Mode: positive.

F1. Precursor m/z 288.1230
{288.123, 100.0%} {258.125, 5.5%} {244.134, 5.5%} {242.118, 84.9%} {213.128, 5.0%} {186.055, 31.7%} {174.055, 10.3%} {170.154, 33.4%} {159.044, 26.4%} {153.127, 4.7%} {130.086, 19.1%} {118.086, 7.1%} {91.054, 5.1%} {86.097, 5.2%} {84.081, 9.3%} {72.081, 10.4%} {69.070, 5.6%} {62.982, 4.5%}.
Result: Tentatively 2-[(1,4-dioxonaphthalen-2-yl)amino]-4-methylpentanoic acid, CC(C)CC(NC1=CC(=O)c2ccccc2C1=O)C(=O)O or a related isomer (C16H17NO4, [M+H]+). Observed at 294 s.
Possible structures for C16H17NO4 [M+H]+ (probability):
- 2-[(1,4-dioxonaphthalen-2-yl)amino]-4-methylpentanoic acid, CC(C)CC(NC1=CC(=O)c2ccccc2C1=O)C(=O)O, p=66%
- none of these, p=34%
Peaks:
- 288.123 C16H18NO4+ (precursor)
- 244.134 C15H18NO2+ (loss of CO2)
- 242.118 C15H16NO2+ (loss of CH2O2)
- 213.128 C15H17O+ (loss of CHNO3)
- 186.055 C11H8NO2+ (loss of C5H10O2)
- 174.055 C10H8NO2+ (loss of C6H10O2)
- 159.044 C10H7O2+ (loss of C6H11NO2)
- 130.086 C6H12NO2+ (loss of C10H6O2)
- 118.086 C5H12NO2+ (loss of C11H6O2)
- 91.054 C7H7+ (loss of C9H11NO4)
- 86.097 C5H12N+
- 84.081 C5H10N+
- 72.081 C4H10N+
- 69.070 C5H9+

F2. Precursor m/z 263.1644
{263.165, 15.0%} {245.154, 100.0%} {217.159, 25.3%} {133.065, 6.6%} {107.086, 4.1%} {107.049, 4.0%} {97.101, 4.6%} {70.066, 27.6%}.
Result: Neutral losses: H2O to 245.154, CH2O2 to 217.159. Fragments with one fitting formula: 70.066 C4H8N+. Formula: undetermined. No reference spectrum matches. Observed at 290 s.

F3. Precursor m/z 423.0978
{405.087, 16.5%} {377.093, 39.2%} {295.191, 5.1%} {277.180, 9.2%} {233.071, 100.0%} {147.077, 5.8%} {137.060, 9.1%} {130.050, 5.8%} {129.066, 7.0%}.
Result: Neutral losses: H2O to 405.087, CH2O2 to 377.093. Ranked ion formulas (unconfirmed): C25H15N2O5+, score 0.89. If right, neutral C25H14N2O5, [M+H]+. If C25H15N2O5+: peaks explained: 405.087 C25H13N2O4+, 377.093 C24H13N2O3+, 233.071 C15H9N2O+. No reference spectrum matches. Observed at 291 s.

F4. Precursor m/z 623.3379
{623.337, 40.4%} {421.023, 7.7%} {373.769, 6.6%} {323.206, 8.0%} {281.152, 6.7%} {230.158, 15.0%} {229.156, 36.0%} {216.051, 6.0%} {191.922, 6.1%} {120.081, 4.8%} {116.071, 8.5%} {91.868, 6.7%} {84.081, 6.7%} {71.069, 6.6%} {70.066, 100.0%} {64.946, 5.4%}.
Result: Likely deferrioxamine E, O=C1CCC(O)=NCCCCCN(O)C(=O)CCC(O)=NCCCCCN(O)C(=O)CCC(O)=NCCCCCN1O (C27H48N6O9, [M+Na]+). Class: Macrolactams. This ion alone may not settle the call. Observed at 290 s.
Peaks:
- 623.337 C27H48N6NaO9+ (precursor)
- 120.081 C8H10N+
- 116.071 C5H10NO2+
- 84.081 C5H10N+
- 70.066 C4H8N+

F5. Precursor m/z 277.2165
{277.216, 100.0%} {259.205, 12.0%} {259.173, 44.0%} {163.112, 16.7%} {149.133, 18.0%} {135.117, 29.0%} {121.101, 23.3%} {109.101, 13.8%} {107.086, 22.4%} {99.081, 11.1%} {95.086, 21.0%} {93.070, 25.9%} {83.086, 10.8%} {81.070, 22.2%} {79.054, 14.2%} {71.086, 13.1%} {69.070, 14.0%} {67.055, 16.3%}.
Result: The ion is C18H29O2+. Class: Fatty Acyls. Observed at 290 s.
Peaks:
- 277.216 C18H29O2+ (precursor)
- 259.205 C18H27O+ (loss of H2O)
- 163.112 C11H15O+ (loss of C7H14O)
- 149.133 C11H17+ (loss of C7H12O2)
- 135.117 C10H15+ (loss of C8H14O2)
- 121.101 C9H13+ (loss of C9H16O2)
- 109.101 C8H13+ (loss of C10H16O2)
- 107.086 C8H11+ (loss of C10H18O2)
- 99.081 C6H11O+ (loss of C12H18O)
- 95.086 C7H11+ (loss of C11H18O2)
- 93.070 C7H9+ (loss of C11H20O2)
- 83.086 C6H11+ (loss of C12H18O2)
- 81.070 C6H9+ (loss of C12H20O2)
- 79.054 C6H7+ (loss of C12H22O2)
- 71.086 C5H11+
- 69.070 C5H9+
- 67.055 C5H7+

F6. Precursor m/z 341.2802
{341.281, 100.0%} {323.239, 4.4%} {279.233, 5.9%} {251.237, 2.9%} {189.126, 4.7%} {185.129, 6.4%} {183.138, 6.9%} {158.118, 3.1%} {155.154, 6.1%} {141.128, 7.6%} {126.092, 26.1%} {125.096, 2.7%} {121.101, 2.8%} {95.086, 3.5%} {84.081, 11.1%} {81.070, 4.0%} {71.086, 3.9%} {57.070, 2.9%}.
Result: Tentative composition C19H37N2O3+. Observed at 289 s.
Peaks:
- 341.281 C19H37N2O3+ (precursor)
- 279.233 C18H31O2+ (loss of CH6N2O)
- 251.237 C17H31O+ (loss of C2H6N2O2)
- 185.129 C9H17N2O2+ (loss of C10H20O)
- 183.138 C11H19O2+ (loss of C8H18N2O)
- 158.118 C8H16NO2+ (loss of C11H21NO)
- 155.154 C9H19N2+ (loss of C10H18O3)
- 141.128 C9H17O+
- 126.092 C7H12NO+
- 125.096 C8H13O+
- 121.101 C9H13+
- 95.086 C7H11+
- 84.081 C5H10N+
- 81.070 C6H9+
- 71.086 C5H11+
- 57.070 C4H9+

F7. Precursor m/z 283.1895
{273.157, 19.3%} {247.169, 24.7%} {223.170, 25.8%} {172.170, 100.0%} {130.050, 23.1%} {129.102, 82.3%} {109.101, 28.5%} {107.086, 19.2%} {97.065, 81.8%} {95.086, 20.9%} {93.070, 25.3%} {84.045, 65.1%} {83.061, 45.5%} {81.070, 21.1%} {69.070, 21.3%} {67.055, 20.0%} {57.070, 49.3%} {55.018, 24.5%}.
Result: Neutral losses: 2 H2O to 247.169, C2H4O2 to 223.170. Fragments with one fitting formula: 172.170 C10H22NO+, 109.101 C8H13+, 107.086 C8H11+, 97.065 C6H9O+, 95.086 C7H11+, 93.070 C7H9+, 83.061 C4H7N2+, 81.070 C6H9+, 69.070 C5H9+, 67.055 C5H7+, 57.070 C4H9+, 55.018 C3H3O+. Formula: undetermined. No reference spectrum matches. Observed at 294 s.

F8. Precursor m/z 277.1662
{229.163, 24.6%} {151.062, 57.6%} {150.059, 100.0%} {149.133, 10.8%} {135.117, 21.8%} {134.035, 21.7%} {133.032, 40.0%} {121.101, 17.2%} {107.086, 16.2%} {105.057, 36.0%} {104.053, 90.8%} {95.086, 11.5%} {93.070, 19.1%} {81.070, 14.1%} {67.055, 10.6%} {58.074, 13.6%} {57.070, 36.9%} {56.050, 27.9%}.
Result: [M+H]+ of C13H25NO3S; probably Met-C8:0, CCCCCCCC(=O)NC(CCSC)C(=O)O or a near isomer. What was isolated is the M+1 isotope of that ion. Observed at 295 s.

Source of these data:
Source given for the study: Bacteria
Acquired on: Q Exactive
Run details: strain: JB182
Study: Cheese culture extracts 20190516
Keywords: cheese, bacteria, siderophore
